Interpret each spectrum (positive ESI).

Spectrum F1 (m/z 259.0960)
189.054 ... 55 = C11H9O3+ (loss of C4H6O)
201.056 ... 34 = C12H9O3+ (loss of C3H6O)
205.046 ... 54
217.050 ... 78 = C12H9O4+ (loss of C3H6)
217.085 ... 34 = C13H13O3+ (loss of C2H2O)
227.069 ... 60 = C14H11O3+ (loss of CH4O)
229.049 ... 163 = C13H9O4+ (loss of C2H6)
243.062 ... 40
244.071 ... 34
259.096 ... 1000 = C15H15O4+ precursor
-> Likely formula C15H14O4 ([M+H]+, ion C15H15O4+). Estimated probability 0.86. It comes off at 0.8 min.
Candidates for C15H14O4 [M+H]+, with the chance of each: Xanthoxyletin, COc1c2c(cc3oc(=O)ccc13)OC(C)(C)C=C2: 24%; 5-Methoxyseselin, COc1cc2c(c3oc(=O)ccc13)C=CC(C)(C)O2: 7%; other: 69%

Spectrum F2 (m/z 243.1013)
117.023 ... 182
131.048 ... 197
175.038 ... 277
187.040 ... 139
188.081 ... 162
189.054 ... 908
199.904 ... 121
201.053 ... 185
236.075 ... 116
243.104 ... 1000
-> Precursor loses C3H6 to 201.053, C5H8 to 175.038. No formula scored well. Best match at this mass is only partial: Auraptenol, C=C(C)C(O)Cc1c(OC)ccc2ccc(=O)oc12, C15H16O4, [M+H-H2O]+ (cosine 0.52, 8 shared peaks). It comes off at 0.8 min.

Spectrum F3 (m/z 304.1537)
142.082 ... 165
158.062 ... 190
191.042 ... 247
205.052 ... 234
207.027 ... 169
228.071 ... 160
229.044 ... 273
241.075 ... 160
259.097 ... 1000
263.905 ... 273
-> Tentative composition C17H22NO4+. This scan alone may not settle the call. Some main peaks are unassigned, so the spectrum may be mixed. It comes off at 0.8 min.

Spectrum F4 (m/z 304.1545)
107.057 ... 87
123.032 ... 103
171.124 ... 117
229.052 ... 92
233.031 ... 89
234.997 ... 89
259.096 ... 1000 = C15H15O4+ (loss of C2H7N)
261.101 ... 87
282.063 ... 87
290.083 ... 92
-> Tentative composition C17H22NO4+. Estimated probability 0.79. It comes off at 0.9 min.

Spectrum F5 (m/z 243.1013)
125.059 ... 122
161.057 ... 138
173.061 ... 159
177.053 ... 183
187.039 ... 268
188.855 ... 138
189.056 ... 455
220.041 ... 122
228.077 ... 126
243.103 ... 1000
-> Ion formula C15H15O3+; adduct and structure open. It comes off at 0.9 min.

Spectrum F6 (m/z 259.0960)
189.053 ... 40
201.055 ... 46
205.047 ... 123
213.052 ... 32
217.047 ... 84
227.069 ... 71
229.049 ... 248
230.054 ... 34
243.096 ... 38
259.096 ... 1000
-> Ion formula C15H15O4+; adduct and structure open. This scan alone may not settle the call. It comes off at 0.9 min.

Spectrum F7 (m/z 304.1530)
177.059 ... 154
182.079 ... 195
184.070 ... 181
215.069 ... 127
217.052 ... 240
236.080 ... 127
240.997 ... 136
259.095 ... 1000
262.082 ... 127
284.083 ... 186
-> Tentative composition C17H22NO4+. This scan alone may not settle the call. It comes off at 0.9 min.

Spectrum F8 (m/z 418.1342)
108.083 ... 56
124.076 ... 46 = C7H10NO+
134.062 ... 35
152.070 ... 157 = C8H10NO2+
170.082 ... 52 = C8H12NO3+
332.129 ... 25
356.138 ... 34
374.142 ... 65 = C16H24NO9+ (loss of CO2)
400.122 ... 34 = C17H22NO10+ (loss of H2O)
418.134 ... 1000 = C17H24NO11+ precursor
-> Likely formula C17H23NO11 ([M+H]+, ion C17H24NO11+). Estimated probability 0.73. It comes off at 0.9 min.
Candidates for C17H23NO11 [M+H]+, with the chance of each: Cc1ncc(COC2OC(COC(=O)CC(=O)O)C(O)C(O)C2O)c(CO)c1O: 44%; other: 56%

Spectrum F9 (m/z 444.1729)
85.029 ... 187 = C4H5O2+
97.032 ... 61
129.053 ... 163
136.060 ... 1000
137.065 ... 105
145.051 ... 105
272.091 ... 59 = C15H14NO4+
277.094 ... 73
282.121 ... 123
444.175 ... 800 = C17H26N5O9+ precursor
-> Likely formula C17H25N5O9 ([M+H]+, ion C17H26N5O9+). Likely class: Purine nucleosides. This scan alone may not settle the call. Estimated probability 0.88. It comes off at 0.9 min.
Candidates for C17H25N5O9 [M+H]+, with the chance of each: COC1C(OC2OC(CO)C(O)C(O)C2O)C(CO)OC1n1cnc2c(N)ncnc21 (in silico): 5%; COC1C(CO)OC(n2cnc3c(N)ncnc32)C1OC1OC(CO)C(O)C(O)C1O (in silico): 5%; other: 90%

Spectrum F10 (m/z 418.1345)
108.083 ... 49
127.042 ... 35
134.061 ... 29
136.075 ... 32 = C8H10NO+
152.069 ... 273 = C8H10NO2+
170.080 ... 56 = C8H12NO3+
332.132 ... 29 = C14H22NO8+ (loss of C3H2O3)
374.145 ... 86 = C16H24NO9+ (loss of CO2)
400.122 ... 39 = C17H22NO10+ (loss of H2O)
418.134 ... 1000 = C17H24NO11+ precursor
-> Tentative composition C17H24NO11+. Likely class: Pyridines and derivatives. Estimated probability 0.64. It comes off at 0.9 min.
Candidates for C17H23NO11 [M+H]+, with the chance of each: Cc1ncc(COC2OC(COC(=O)CC(=O)O)C(O)C(O)C2O)c(CO)c1O: 38%; other: 62%

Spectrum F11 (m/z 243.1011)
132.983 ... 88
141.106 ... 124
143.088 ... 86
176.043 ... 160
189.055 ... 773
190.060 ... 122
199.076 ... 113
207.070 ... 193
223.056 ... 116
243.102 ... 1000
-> Ion formula C15H15O3+; adduct and structure open. It comes off at 0.9 min.

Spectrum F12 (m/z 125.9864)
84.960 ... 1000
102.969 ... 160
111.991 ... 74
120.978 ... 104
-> Reads as calcium adduct ion (CaC3H4NO2+). Estimated probability 0.65. It comes off at 0.9 min.

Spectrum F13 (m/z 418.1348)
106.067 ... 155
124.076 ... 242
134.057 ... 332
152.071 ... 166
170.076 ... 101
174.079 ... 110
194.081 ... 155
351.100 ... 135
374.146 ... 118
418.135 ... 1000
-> Ion formula C17H24NO11+; adduct and structure open. This scan alone may not settle the call. It comes off at 1.0 min.

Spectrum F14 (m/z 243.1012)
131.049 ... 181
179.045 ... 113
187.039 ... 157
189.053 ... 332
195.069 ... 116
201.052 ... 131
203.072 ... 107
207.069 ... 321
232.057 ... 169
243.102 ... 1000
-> Precursor loses C4H8 to 187.039. No formula scored well. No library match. It comes off at 1.0 min.

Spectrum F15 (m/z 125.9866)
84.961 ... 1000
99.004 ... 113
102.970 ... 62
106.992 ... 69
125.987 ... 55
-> Reads as calcium adduct ion (CaC3H4NO2+). Estimated probability 0.63. It comes off at 1.0 min.

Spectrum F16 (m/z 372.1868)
85.029 ... 613 = C4H5O2+
129.053 ... 667
147.066 ... 1000 = C6H11O4+
164.090 ... 427 = C6H14NO4+
255.088 ... 126
265.040 ... 117
309.118 ... 275 = C12H21O9+ (loss of C2H9NO)
327.162 ... 473 = C13H27O9+ (loss of CH3NO)
328.173 ... 163
355.154 ... 156
-> Tentative composition C14H30NO10+. Likely class: Organooxygen compounds. Estimated probability 0.58. It comes off at 1.0 min.

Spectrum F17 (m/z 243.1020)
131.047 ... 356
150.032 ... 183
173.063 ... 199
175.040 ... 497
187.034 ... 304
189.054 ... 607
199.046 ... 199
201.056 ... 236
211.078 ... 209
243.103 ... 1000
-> Ion formula C15H15O3+; adduct and structure open. It comes off at 1.0 min.

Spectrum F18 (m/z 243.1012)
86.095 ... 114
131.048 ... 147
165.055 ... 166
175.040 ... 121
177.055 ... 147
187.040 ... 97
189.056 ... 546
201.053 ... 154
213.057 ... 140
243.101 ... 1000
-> Precursor loses C3H6 to 201.053, C4H8 to 187.040, C5H8 to 175.040, C6H6 to 165.055. Low-mass fragments fit 86.095 C5H12N+. Often a marker: 86.095 (leucine or isoleucine immonium); isomers are possible. No formula scored well. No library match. It comes off at 1.0 min.

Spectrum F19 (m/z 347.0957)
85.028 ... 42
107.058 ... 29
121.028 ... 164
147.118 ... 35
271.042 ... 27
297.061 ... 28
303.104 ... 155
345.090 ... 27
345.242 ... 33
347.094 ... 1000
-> Tentative composition C12H20NaO10+. This scan alone may not settle the call. It comes off at 1.0 min.

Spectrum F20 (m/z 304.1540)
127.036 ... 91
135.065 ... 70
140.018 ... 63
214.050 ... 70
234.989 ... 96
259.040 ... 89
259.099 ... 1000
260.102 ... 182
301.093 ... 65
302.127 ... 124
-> Tentative composition C17H22NO4+. Some main peaks are unassigned, so the spectrum may be mixed. It comes off at 1.0 min.

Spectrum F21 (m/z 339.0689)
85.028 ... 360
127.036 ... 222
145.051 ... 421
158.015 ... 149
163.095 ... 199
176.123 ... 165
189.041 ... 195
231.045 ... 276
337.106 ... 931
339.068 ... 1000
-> Tentative composition C15H15O9+. This scan alone may not settle the call. Some main peaks are unassigned, so the spectrum may be mixed. It comes off at 1.1 min.

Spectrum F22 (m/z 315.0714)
101.023 ... 41 = C4H5O3+
105.033 ... 1000 = C7H5O+
106.037 ... 71
123.045 ... 103 = C7H7O2+
147.028 ... 50 = C5H7O5+
297.062 ... 124 = C13H13O8+ (loss of H2O)
-> Tentatively 2-benzoyloxy-3,4,5-trihydroxyhexanedioic acid, O=C(OC(C(=O)O)C(O)C(O)C(O)C(=O)O)c1ccccc1 (C13H14O9, [M+H]+). Estimated probability 0.65. It comes off at 1.1 min.
Candidates for C13H14O9 [M+H]+, with the chance of each: 2-benzoyloxy-3,4,5-trihydroxyhexanedioic acid, O=C(OC(C(=O)O)C(O)C(O)C(O)C(=O)O)c1ccccc1: 65%; other: 35%

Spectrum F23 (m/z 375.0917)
105.034 ... 239 = C7H5O+
127.039 ... 855 = C6H7O3+
128.041 ... 83
147.046 ... 76
167.030 ... 83
289.057 ... 82 = C11H13O9+ (loss of C4H6O2)
337.055 ... 103
373.112 ... 72
373.153 ... 88
375.089 ... 1000 = C15H19O11+ precursor
-> Likely formula C15H18O11 ([M+H]+, ion C15H19O11+). This scan alone may not settle the call. Estimated probability 0.73. It comes off at 1.2 min.

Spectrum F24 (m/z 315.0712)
101.024 ... 64 = C4H5O3+
105.033 ... 1000 = C7H5O+
106.038 ... 67
123.045 ... 82 = C7H7O2+
147.029 ... 75 = C5H7O5+
149.059 ... 57 = C9H9O2+
195.064 ... 128 = C10H11O4+
233.026 ... 57
297.061 ... 141 = C13H13O8+ (loss of H2O)
315.067 ... 159
-> Tentatively 2-benzoyloxy-3,4,5-trihydroxyhexanedioic acid, O=C(OC(C(=O)O)C(O)C(O)C(O)C(=O)O)c1ccccc1 (C13H14O9, [M+H]+). Estimated probability 0.63. It comes off at 1.2 min.
Candidates for C13H14O9 [M+H]+, with the chance of each: 2-benzoyloxy-3,4,5-trihydroxyhexanedioic acid, O=C(OC(C(=O)O)C(O)C(O)C(O)C(=O)O)c1ccccc1: 63%; other: 37%

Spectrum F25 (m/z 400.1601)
105.034 ... 86 = C7H5O+
121.066 ... 609 = C8H9O+
122.067 ... 100
152.107 ... 299 = C9H14NO+
177.056 ... 72
187.058 ... 84
356.173 ... 93 = C17H26NO7+ (loss of CO2)
389.027 ... 69
398.150 ... 72
400.158 ... 1000 = C18H26NO9+ precursor
-> Likely formula C18H25NO9 ([M+H]+, ion C18H26NO9+). Likely class: Organooxygen compounds. This scan alone may not settle the call. Estimated probability 0.92. It comes off at 1.2 min.
Candidates for C18H25NO9 [M+H]+, with the chance of each: CNCCc1ccc(OC2OC(COC(=O)CC(=O)O)C(O)C(O)C2O)cc1 (in silico): 20%; other: 80%

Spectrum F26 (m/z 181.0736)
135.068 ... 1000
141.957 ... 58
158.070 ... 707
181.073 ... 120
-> Tentative composition C10H10N2Na+. Another ion of the same compound would help confirm this. It comes off at 1.2 min.

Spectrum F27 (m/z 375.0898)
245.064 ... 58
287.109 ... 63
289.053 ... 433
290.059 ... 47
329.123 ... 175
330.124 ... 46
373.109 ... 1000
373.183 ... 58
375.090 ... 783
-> Likely formula C13H20O11 ([M+Na]+, ion C13H20NaO11+). It comes off at 1.3 min.

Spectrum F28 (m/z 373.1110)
145.029 ... 22 = C9H5O2+
147.044 ... 73 = C9H7O2+
163.039 ... 62 = C9H7O3+
245.061 ... 31 = C8H14NaO7+
287.109 ... 56 = C11H20NaO7+ (loss of C3H2O3)
289.054 ... 56
329.118 ... 160 = C13H22NaO8+ (loss of CO2)
330.120 ... 27
371.167 ... 29
373.110 ... 1000 = C14H22NaO10+ precursor
-> Tentative composition C14H22NaO10+. Estimated probability 0.58. It comes off at 1.3 min.

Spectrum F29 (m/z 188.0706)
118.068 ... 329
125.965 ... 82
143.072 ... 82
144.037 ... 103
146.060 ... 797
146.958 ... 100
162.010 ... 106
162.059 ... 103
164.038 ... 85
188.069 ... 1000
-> Ion formula C11H10NO2+; adduct and structure open. It comes off at 1.3 min.

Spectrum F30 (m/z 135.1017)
89.060 ... 771 = C4H9O2+ (loss of C2H6O)
106.087 ... 45
117.091 ... 213 = C6H13O2+ (loss of H2O)
122.037 ... 38
125.000 ... 33
135.101 ... 1000 = C6H15O3+ precursor
-> Likely formula C6H14O3 ([M+H]+, ion C6H15O3+). Estimated probability 0.87. It comes off at 1.3 min.
Candidates for C6H14O3 [M+H]+, with the chance of each: 2-(2-Ethoxyethoxy)ethanol, CCOCCOCCO: 40%; other: 60%

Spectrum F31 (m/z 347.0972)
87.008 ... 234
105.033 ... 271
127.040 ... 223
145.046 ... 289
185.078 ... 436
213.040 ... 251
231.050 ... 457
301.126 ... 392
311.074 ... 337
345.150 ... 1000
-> Precursor loses 2 H2O to 311.074. Low-mass fragments fit 87.008 C3H3O3+. No formula scored well. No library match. It comes off at 1.4 min.

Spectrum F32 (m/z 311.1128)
83.049 ... 88 = C5H7O+
91.054 ... 199 = C7H7+
175.078 ... 85
177.055 ... 234 = C10H9O3+
177.092 ... 86 = C11H13O2+
191.072 ... 223 = C11H11O3+
203.073 ... 100
207.067 ... 72
233.079 ... 66 = C13H13O4+ (loss of C2H6O3)
311.113 ... 1000 = C15H19O7+ precursor
-> Tentative composition C15H19O7+. Estimated probability 0.84. It comes off at 1.4 min.
Candidates for C15H18O7 [M+H]+, with the chance of each: COCC12C3C4OC1(CC(C)=O)C2(C(=O)OC)C43C(=O)OC: 14%; COC(=O)C1=COC(OC(C)=O)C2C(COC(C)=O)=CCC12: 4%; COc1cc(C=CC(=O)C2OC(CO)C(O)C2O)ccc1O: 3%; other: 79%

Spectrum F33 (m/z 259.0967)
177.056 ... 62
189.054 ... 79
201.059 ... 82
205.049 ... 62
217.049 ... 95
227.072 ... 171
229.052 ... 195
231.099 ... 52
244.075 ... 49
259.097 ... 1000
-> Ion formula C15H15O4+; adduct and structure open. Possibly formed in the source. It comes off at 1.4 min.

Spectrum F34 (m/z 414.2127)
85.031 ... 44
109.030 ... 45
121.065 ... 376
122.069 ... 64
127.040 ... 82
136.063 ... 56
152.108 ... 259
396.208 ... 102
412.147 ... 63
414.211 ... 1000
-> Low-mass fragments fit 152.108 C9H14NO+. No formula scored well. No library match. It comes off at 1.4 min.

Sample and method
Organism: Citrus sinensis
Mass spectrometer: maXis 4G
Preparation in this study: Ethanol extraction of leaf, budwood and root tissue; LC-MS/MS on a Bruker maXis 4G qTOF; ethanol blanks run on plates.
Sample: disease rating: 3; strain: Valencia scion; genotype: rootstock Swingle; setting: orchard grove; extract: ethanol; material: Budwood
Dataset: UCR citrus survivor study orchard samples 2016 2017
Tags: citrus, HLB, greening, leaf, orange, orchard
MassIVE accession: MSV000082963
